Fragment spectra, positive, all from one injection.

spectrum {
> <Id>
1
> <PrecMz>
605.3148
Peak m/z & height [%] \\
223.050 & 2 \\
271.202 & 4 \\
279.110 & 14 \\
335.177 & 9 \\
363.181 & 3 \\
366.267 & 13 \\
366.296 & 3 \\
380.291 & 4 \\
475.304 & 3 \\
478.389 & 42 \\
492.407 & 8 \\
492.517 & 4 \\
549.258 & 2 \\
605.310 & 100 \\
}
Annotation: Ion formula probably C33H51O6P2+. This spectrum alone may not be enough to confirm it. Eluted at 466 s.

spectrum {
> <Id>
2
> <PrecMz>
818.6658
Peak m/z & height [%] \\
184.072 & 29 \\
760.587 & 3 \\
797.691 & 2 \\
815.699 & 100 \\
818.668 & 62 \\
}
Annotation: Ion formula probably C46H93NO8P+. Some main peaks are unassigned, so the spectrum may be mixed. Eluted at 489 s.

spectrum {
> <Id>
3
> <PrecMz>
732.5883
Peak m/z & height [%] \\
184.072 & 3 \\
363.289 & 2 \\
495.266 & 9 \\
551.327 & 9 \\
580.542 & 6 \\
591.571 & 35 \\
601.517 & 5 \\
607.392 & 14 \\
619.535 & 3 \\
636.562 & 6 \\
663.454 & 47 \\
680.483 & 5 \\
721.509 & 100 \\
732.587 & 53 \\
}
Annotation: Ion formula probably C41H83NO7P+. Some main peaks are unassigned, so the spectrum may be mixed. Eluted at 462 s.

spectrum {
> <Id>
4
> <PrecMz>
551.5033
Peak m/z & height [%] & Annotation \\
123.117 & 1 &  \\
149.023 & 6 &  \\
205.085 & 2 &  \\
239.236 & 3 & C16H31O+ \\
257.247 & 1 & C16H33O2+ \\
313.148 & 2 &  \\
313.274 & 17 & C19H37O3+ \\
549.749 & 1 &  \\
551.503 & 100 & C35H67O4+ (precursor) \\
}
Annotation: Ion formula probably C35H67O4+. Eluted at 471 s.

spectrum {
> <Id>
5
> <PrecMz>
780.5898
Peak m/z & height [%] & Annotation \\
294.316 & 2 &  \\
307.299 & 4 & C21H39O+ \\
358.310 & 1 &  \\
389.304 & 72 & C25H41O3+ \\
392.291 & 43 & C20H43NO4P+ \\
466.327 & 2 &  \\
512.313 & 9 & C27H47NO6P+ \\
639.570 & 33 & C43H75O3+ \\
685.436 & 2 &  \\
762.582 & 5 & C45H81NO6P+ (loss of H2O) \\
764.577 & 8 &  \\
774.639 & 7 &  \\
778.100 & 2 &  \\
780.589 & 100 & C45H83NO7P+ (precursor) \\
}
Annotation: Tentatively the lipid PE O-40:5 (C45H82NO7P, [M+H]+). Confidence 0.52. Eluted at 454 s.

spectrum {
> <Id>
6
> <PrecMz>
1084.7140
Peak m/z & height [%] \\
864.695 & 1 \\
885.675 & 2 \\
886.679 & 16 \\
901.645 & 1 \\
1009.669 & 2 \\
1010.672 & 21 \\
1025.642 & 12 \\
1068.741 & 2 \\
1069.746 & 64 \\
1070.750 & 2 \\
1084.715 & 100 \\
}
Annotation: Ion formula probably C64H104KNO8P+. This ion alone may not settle the call. Eluted at 497 s.

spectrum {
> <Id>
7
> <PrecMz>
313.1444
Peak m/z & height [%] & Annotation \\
57.074 & 6 &  \\
59.060 & 3 &  \\
65.047 & 2 &  \\
91.055 & 47 & C7H7+ \\
91.067 & 8 &  \\
121.027 & 6 & C7H5O2+ \\
149.024 & 100 & C8H5O3+ \\
149.044 & 3 &  \\
205.086 & 15 & C12H13O3+ \\
313.143 & 7 & C19H21O4+ (precursor) \\
}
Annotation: Likely Benzyl butyl phthalate, CCCCOC(=O)c1ccccc1C(=O)OCc1ccccc1 or a close isomer (C19H20O4, [M+H]+). Likely class: Benzene and substituted derivatives. Confidence 0.80. Eluted at 460 s.
Structure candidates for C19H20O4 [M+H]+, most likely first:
Benzyl butyl phthalate, CCCCOC(=O)c1ccccc1C(=O)OCc1ccccc1, p=0.44
not listed, p=0.56

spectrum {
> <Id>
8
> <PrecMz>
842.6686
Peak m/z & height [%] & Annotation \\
184.070 & 16 &  \\
385.268 & 4 &  \\
551.505 & 3 &  \\
591.496 & 19 & C37H67O5+ \\
633.582 & 100 & C41H77O4+ \\
647.483 & 2 &  \\
647.514 & 4 &  \\
648.499 & 3 &  \\
655.559 & 5 &  \\
655.588 & 2 &  \\
753.547 & 2 &  \\
774.604 & 68 & C43H85NO8P+ (loss of C5H8) \\
796.585 & 37 &  \\
842.666 & 87 & C48H93NO8P+ (precursor) \\
}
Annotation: Ion formula probably C48H93NO8P+. A better scan would help confirm this. Confidence 0.67. Eluted at 469 s.

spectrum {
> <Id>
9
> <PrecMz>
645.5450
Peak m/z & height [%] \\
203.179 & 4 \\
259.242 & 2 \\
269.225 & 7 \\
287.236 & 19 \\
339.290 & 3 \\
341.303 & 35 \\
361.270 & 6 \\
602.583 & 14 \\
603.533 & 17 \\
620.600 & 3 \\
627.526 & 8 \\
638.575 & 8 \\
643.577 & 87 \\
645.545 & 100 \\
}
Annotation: Ion formula probably C41H73O5+. Eluted at 481 s.

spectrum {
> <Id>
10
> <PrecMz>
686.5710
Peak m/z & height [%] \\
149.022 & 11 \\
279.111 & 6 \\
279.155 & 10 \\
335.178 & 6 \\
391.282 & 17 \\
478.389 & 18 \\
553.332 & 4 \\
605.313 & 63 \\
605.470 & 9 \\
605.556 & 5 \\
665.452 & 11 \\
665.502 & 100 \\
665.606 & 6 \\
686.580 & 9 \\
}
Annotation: Ion formula probably C43H76NO5+. A better scan would help confirm this. Some main peaks are unassigned, so the spectrum may be mixed. Eluted at 466 s.

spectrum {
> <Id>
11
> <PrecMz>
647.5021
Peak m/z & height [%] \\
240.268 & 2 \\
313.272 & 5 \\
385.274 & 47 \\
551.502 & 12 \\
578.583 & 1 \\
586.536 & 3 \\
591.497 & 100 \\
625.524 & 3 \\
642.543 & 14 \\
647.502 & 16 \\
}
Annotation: Ion formula probably C41H68NaO4+. This ion alone may not settle the call. Some main peaks are unassigned, so the spectrum may be mixed. Eluted at 468 s.

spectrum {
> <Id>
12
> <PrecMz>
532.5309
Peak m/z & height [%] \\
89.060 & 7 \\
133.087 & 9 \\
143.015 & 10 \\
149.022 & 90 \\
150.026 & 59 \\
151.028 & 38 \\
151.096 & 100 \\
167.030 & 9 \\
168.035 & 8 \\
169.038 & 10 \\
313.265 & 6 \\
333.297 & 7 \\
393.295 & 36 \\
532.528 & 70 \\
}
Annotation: [M+NH4]+ of C32H66O4; a weak lead is 2-[2-(2-hexacosoxyethoxy)ethoxy]ethanol, CCCCCCCCCCCCCCCCCCCCCCCCCCOCCOCCOCCO or something close to it. Eluted at 460 s.

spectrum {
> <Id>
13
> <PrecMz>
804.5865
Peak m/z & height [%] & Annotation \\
365.304 & 8 &  \\
385.274 & 11 & C25H37O3+ \\
391.285 & 9 & C24H39O4+ \\
413.269 & 5 & C26H37O4+ \\
420.324 & 6 &  \\
591.571 & 16 &  \\
657.583 & 16 &  \\
663.456 & 7 & C36H67NNaO6P+• \\
721.505 & 29 & C39H73NNaO7P+• \\
732.593 & 21 & C41H83NO7P+ (loss of C4HNa) \\
756.581 & 51 &  \\
798.532 & 6 &  \\
798.589 & 19 &  \\
804.589 & 100 & C45H84NNaO7P+ (precursor) \\
}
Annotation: Ion formula probably C45H84NNaO7P+. Likely class: Glycerophospholipids. A better scan would help confirm this. Confidence 0.81. Eluted at 462 s.

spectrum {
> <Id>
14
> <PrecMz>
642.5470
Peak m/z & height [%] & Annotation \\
240.267 & 2 &  \\
313.271 & 10 &  \\
385.273 & 28 & C25H37O3+ \\
551.504 & 16 & C35H67O4+ (loss of C6H5N) \\
586.538 & 4 &  \\
591.497 & 100 & C40H65NO2+• \\
625.519 & 2 &  \\
642.543 & 10 & C41H72NO4+ (precursor) \\
}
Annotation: Ion formula probably C41H72NO4+. Confidence 0.62. Eluted at 468 s.

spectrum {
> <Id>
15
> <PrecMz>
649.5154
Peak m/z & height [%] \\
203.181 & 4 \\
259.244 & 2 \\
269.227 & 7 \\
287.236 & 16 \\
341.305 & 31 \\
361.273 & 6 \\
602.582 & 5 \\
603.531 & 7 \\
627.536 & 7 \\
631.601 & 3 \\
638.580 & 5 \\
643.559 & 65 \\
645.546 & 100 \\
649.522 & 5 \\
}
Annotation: Ion formula probably C41H70NaO4+. This ion alone may not settle the call. Some main peaks are unassigned, so the spectrum may be mixed. Eluted at 481 s.

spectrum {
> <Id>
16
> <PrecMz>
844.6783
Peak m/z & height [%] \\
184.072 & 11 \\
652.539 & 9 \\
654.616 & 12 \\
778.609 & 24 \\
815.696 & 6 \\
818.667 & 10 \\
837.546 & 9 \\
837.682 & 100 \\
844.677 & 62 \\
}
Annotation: Ion formula probably C48H95NO8P+. A better scan would help confirm this. Eluted at 490 s.

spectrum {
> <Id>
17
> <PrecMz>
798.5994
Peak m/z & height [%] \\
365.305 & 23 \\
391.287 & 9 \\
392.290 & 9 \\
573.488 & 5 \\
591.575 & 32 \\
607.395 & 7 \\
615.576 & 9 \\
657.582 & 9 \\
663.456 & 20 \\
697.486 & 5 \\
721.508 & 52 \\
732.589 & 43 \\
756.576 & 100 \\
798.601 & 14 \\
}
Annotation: Ion formula probably C45H85NO8P+. Some main peaks are unassigned, so the spectrum may be mixed. Eluted at 462 s.

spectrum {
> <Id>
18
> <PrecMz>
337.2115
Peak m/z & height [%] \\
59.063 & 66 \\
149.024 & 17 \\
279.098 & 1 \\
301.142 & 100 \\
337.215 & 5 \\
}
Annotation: Likely metal adduct ion. Confidence 0.54. Eluted at 464 s.

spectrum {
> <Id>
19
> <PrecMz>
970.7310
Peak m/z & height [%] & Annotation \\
184.073 & 15 & C5H15NO4P+ \\
385.277 & 8 &  \\
392.291 & 5 & C20H43NO4P+ \\
664.457 & 6 &  \\
667.525 & 98 &  \\
707.481 & 3 &  \\
707.700 & 3 &  \\
727.504 & 4 &  \\
727.555 & 3 &  \\
727.612 & 3 &  \\
776.555 & 17 & C45H79NO7P+ \\
832.493 & 3 &  \\
832.618 & 73 & C49H87NO7P+ \\
970.726 & 100 & C58H101NO8P+ (precursor) \\
}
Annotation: Tentatively the lipid PC 50:8 (C58H100NO8P, [M+H]+). Confidence 0.64. Eluted at 480 s.

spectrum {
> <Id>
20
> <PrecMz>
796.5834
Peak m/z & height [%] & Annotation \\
327.296 & 1 &  \\
385.275 & 6 & C25H37O3+ \\
551.500 & 2 &  \\
591.492 & 21 &  \\
633.583 & 100 & C41H77O4+ \\
642.551 & 3 &  \\
647.504 & 6 &  \\
648.512 & 6 &  \\
655.570 & 2 &  \\
772.114 & 1 &  \\
774.602 & 67 &  \\
796.585 & 18 & C43H84NNaO8P+ (precursor) \\
}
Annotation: C43H84NNaO8P+; most likely C43H84NO8P as [M+Na]+. No structure assigned. Likely class: Glycerophospholipids. Confidence 0.83. Eluted at 469 s.

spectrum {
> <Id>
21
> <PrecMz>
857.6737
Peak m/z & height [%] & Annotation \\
184.072 & 18 & C5H15NO4P+ \\
385.273 & 2 &  \\
591.503 & 13 &  \\
633.579 & 74 &  \\
642.554 & 1 &  \\
647.506 & 2 &  \\
655.568 & 6 &  \\
657.579 & 3 &  \\
766.653 & 2 &  \\
774.605 & 44 &  \\
796.587 & 22 &  \\
798.507 & 2 &  \\
842.590 & 3 &  \\
842.659 & 100 &  \\
}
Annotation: Ion formula probably C48H94N2O8P+. This ion alone may not settle the call. Confidence 0.87. Eluted at 469 s.

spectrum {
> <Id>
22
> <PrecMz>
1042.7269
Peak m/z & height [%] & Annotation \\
859.658 & 7 &  \\
946.730 & 15 &  \\
953.743 & 1 &  \\
983.652 & 10 & C59H93NaO8P+ (loss of C3H9N) \\
1039.401 & 1 &  \\
1042.725 & 100 & C62H102NNaO8P+ (precursor) \\
}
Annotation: Ion formula probably C62H102NNaO8P+. Likely class: Glycerophospholipids. A better scan would help confirm this. Confidence 0.89. Eluted at 493 s.

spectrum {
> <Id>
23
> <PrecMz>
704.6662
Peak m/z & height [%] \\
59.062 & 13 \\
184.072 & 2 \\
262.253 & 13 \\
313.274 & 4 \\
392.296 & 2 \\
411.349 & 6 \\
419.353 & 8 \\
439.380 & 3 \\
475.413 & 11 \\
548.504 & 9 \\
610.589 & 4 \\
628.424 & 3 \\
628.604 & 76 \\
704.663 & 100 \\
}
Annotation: Candidate ion formulas, none certain: C44H86N3O3+ (71% of fragment height). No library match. Eluted at 487 s.

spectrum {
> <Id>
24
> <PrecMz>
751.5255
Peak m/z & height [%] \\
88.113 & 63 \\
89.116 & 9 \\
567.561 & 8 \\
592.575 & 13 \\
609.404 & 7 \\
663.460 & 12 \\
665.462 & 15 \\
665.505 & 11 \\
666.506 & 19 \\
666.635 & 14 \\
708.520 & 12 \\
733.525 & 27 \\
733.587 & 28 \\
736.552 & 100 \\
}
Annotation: Mass differences fit HNCO to 708.520. Low-mass fragments fit 88.113 C5H14N+. No formula scored well. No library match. Eluted at 456 s.

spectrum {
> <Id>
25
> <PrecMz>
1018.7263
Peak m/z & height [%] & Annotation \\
124.999 & 1 & C2H6O4P+ \\
184.072 & 16 & C5H15NO4P+ \\
607.569 & 1 &  \\
708.499 & 1 &  \\
748.585 & 1 &  \\
828.590 & 1 & C49H83NO7P+ \\
1014.699 & 3 &  \\
1015.475 & 7 &  \\
1018.726 & 100 & C62H101NO8P+ (precursor) \\
}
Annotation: Probably PC 54:12, C62H100NO8P, as [M+H]+. Confidence 0.89. Eluted at 467 s.

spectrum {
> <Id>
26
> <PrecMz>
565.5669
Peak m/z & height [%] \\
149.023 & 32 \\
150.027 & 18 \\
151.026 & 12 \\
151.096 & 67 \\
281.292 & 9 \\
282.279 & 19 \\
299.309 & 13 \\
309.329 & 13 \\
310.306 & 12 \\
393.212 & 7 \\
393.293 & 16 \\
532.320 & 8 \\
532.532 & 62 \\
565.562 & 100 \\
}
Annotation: Ion formula C36H73N2O2+; adduct and structure open. A better scan would help confirm this. Eluted at 461 s.

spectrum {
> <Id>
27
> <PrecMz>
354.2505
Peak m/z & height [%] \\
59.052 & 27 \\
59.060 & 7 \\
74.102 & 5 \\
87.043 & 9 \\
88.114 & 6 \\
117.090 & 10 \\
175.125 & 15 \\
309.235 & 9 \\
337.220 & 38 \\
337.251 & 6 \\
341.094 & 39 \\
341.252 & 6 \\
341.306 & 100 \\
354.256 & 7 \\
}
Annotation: Low-mass fragments fit 87.043 C4H7O2+, 59.060 C2H7N2+. No formula scored well. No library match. Eluted at 478 s.

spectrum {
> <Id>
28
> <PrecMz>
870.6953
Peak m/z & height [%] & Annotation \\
184.073 & 16 & C5H15NO4P+ \\
361.276 & 3 &  \\
362.277 & 4 &  \\
586.596 & 1 &  \\
604.601 & 11 & C40H78NO2+ \\
622.615 & 2 & C40H80NO3+ \\
630.547 & 1 &  \\
647.556 & 41 &  \\
713.523 & 2 &  \\
713.566 & 2 &  \\
713.630 & 9 &  \\
713.685 & 2 &  \\
812.646 & 1 &  \\
870.698 & 100 & C50H97NO8P+ (precursor) \\
}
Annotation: Ion formula probably C50H97NO8P+. Confidence 0.67. Eluted at 506 s.

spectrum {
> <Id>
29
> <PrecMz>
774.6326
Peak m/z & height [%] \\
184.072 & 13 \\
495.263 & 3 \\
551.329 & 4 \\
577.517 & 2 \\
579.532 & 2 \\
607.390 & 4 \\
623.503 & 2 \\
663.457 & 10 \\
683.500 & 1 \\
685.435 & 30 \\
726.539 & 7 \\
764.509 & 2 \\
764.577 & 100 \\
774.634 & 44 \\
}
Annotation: Ion formula probably C44H89NO7P+. A better scan would help confirm this. Some main peaks are unassigned, so the spectrum may be mixed. Eluted at 454 s.

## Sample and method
Sample metadata: method: QTOF positive mode; run type: pooled QC
Data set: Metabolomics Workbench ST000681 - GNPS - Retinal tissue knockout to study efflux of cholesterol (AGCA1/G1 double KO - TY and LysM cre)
